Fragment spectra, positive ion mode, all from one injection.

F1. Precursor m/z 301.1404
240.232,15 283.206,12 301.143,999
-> Composition C16H22NaO4+; not identified further. This ion alone may not settle the call. RT 7.6 min.

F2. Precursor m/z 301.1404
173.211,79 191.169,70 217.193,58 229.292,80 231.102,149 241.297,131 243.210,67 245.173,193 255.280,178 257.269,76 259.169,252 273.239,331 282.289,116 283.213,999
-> Composition C16H22NaO4+; not identified further. This ion alone may not settle the call. RT 7.0 min.

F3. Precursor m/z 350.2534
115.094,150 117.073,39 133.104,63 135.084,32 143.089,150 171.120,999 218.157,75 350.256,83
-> Ranked ion formulas (unconfirmed): C18H40NOS2+ 0.10. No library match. RT 7.0 min.

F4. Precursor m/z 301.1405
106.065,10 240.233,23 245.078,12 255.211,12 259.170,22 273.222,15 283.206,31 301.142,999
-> Composition C16H22NaO4+; not identified further. This ion alone may not settle the call. RT 6.8 min.

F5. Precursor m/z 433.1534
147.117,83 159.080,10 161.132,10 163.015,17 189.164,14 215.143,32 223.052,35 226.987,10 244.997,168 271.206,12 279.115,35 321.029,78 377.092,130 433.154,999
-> Precursor loses C4H8 to 377.092. Small ions: 161.132 C12H17+, 147.117 C11H15+. Ranked ion formulas (unconfirmed): C24H27NaO4P+ 0.11. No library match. RT 7.6 min.

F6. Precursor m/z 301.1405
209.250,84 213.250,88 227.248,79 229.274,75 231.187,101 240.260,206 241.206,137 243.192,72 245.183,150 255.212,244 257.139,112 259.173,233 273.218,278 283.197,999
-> Composition C16H22NaO4+; not identified further. This ion alone may not settle the call. RT 6.8 min.

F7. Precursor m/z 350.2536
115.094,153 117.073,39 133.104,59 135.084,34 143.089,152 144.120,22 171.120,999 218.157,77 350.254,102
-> Ranked ion formulas (unconfirmed): C18H40NOS2+ 0.20. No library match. RT 7.2 min.

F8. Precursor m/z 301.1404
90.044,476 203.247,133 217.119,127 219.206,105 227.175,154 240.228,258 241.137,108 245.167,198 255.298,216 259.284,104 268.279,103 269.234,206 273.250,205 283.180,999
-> Composition C16H22NaO4+; not identified further. This ion alone may not settle the call. RT 7.6 min.

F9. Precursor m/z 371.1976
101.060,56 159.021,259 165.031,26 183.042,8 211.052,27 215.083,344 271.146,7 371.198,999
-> Likely metal adduct ion. RT 6.6 min.

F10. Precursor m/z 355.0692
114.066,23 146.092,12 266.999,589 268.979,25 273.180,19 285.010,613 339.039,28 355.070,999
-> Likely siloxane background ion. RT 7.5 min.

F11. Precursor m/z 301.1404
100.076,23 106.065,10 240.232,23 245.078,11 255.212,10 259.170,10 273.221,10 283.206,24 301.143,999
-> Composition C16H22NaO4+; not identified further. This ion alone may not settle the call. RT 7.0 min.

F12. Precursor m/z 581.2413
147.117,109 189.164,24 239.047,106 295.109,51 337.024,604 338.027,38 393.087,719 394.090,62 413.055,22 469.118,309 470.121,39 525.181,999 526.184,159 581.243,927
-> Precursor loses C4H8 to 525.181. Small ions: 147.117 C11H15+. No confident formula. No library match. RT 7.9 min.

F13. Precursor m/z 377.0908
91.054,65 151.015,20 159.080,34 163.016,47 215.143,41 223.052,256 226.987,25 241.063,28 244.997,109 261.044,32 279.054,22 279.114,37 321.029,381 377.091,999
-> Precursor loses C4H8 to 321.029. Small ions: 91.054 C7H7+. Often a marker: 91.054 (benzyl or tropylium); isomers are possible. Ranked ion formulas (unconfirmed): C15H23O7P2+ 0.20. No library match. RT 7.6 min.

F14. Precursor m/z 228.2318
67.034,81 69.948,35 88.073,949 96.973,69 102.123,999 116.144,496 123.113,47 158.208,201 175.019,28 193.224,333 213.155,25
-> Ion C14H30NO+, likely [M+H]+ of C14H29NO; structure open. RT 7.6 min.

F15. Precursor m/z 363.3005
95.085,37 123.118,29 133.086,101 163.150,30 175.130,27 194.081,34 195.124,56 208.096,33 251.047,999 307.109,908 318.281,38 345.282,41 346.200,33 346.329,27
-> Tentative composition C22H39N2O2+. This scan alone may not settle the call. Much of the strong signal is not assigned to this ion. RT 6.9 min.

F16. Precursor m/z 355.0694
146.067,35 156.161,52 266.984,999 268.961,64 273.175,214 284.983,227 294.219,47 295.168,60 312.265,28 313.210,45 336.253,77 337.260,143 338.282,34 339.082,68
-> Likely siloxane background ion. This scan alone may not settle the call. RT 7.4 min.

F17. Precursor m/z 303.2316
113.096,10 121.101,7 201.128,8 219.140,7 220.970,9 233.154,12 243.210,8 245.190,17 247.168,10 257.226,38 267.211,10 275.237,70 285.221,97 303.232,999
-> Composition C20H31O2+; not identified further. This scan alone may not settle the call. RT 7.2 min.
Assigned peaks: 113.096 = C7H13O+ (loss of C13H18O); 121.101 = C9H13+ (loss of C11H18O2); 201.128 = C14H17O+ (loss of C6H14O); 233.154 = C15H21O2+ (loss of C5H10); 245.190 = C17H25O+ (loss of C3H6O); 247.168 = C16H23O2+ (loss of C4H8); 257.226 = C19H29+ (loss of CH2O2); 267.211 = C20H27+ (loss of 2 H2O); 275.237 = C19H31O+ (loss of CO); 285.221 = C20H29O+ (loss of H2O); 303.232 = C20H31O2+ precursor

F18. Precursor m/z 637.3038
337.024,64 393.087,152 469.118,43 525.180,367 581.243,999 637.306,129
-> Tentative composition C33H51O8P2+. This ion alone may not settle the call. RT 8.0 min.
Assigned peaks: 337.024 = C11H15O8P2+; 393.087 = C15H23O8P2+; 469.118 = C21H27O8P2+ (loss of C12H24); 525.180 = C25H35O8P2+ (loss of C8H16); 581.243 = C29H43O8P2+ (loss of C4H8); 637.306 = C33H51O8P2+ precursor

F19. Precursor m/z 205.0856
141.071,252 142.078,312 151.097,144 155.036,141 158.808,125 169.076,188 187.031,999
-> Tentative composition C12H13O3+. This scan alone may not settle the call. RT 7.6 min.

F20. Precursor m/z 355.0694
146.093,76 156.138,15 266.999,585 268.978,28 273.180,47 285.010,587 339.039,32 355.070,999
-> Likely siloxane background ion. RT 7.3 min.

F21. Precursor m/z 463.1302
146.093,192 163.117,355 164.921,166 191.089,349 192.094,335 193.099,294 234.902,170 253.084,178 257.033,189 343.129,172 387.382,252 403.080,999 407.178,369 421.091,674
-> Small ions: 146.093 C5H12N3O2+. No confident formula. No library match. RT 7.4 min.

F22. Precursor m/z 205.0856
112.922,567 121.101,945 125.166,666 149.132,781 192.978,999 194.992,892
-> Composition C12H13O3+; not identified further. This scan alone may not settle the call. RT 7.4 min.

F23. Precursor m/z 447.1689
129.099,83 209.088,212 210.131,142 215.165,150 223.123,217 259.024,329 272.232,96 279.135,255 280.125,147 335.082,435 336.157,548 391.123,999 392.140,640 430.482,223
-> Ranked ion formulas (unconfirmed): C21H27N4O5S+ 0.23. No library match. RT 6.7 min.

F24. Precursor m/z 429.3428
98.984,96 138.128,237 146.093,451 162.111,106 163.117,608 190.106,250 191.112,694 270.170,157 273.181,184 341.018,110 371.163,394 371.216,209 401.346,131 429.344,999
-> Small ions: 146.093 C5H12N3O2+, 138.128 C9H16N+. No confident formula. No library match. RT 6.9 min.

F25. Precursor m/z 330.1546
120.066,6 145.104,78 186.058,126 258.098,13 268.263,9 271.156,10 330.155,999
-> Ranked ion formulas (unconfirmed): C16H28NO2S2+ 0.35. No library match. RT 7.2 min.

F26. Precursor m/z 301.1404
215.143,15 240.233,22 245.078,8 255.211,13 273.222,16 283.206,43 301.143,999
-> Composition C16H22NaO4+; not identified further. This ion alone may not settle the call. RT 6.7 min.

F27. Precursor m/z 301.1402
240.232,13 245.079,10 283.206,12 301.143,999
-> Composition C16H22NaO4+; not identified further. This ion alone may not settle the call. RT 7.8 min.

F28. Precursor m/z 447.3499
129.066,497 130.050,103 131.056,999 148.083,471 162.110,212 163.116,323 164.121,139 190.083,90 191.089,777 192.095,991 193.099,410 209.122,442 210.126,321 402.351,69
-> Small ions: 130.050 C5H8NO3+, 129.066 C5H9N2O2+. No confident formula. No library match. RT 6.9 min.

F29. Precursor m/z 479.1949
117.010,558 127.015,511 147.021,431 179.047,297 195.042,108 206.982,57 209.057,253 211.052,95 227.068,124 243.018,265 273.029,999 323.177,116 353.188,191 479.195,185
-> Ion C21H37O8P2+, likely [M+H]+ of C21H36O8P2; structure open. RT 6.7 min.
Assigned peaks: 127.015 = C2H8O4P+; 147.021 = C5H8O3P+; 179.047 = C6H12O4P+; 195.042 = C6H12O5P+; 206.982 = C2H9O7P2+; 209.057 = C7H14O5P+; 211.052 = C10H12O3P+; 243.018 = C6H13O6P2+; 273.029 = C7H15O7P2+; 323.177 = C18H28O3P+ (loss of C3H9O5P); 353.188 = C19H30O4P+ (loss of C2H7O4P); 479.195 = C21H37O8P2+ precursor
Structure candidates for C21H36O8P2 [M+H]+, most likely first: COP(=O)(OC)OCC1(CO)COP(Oc2ccc(C(C)(C)C)cc2C(C)(C)C)OC1 (in silico): 13%; something else: 87%

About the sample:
Instrument: LTQ Velos ETD
Method: lipidomics LC-MS/MS positive mode
Run type: pooled QC
Data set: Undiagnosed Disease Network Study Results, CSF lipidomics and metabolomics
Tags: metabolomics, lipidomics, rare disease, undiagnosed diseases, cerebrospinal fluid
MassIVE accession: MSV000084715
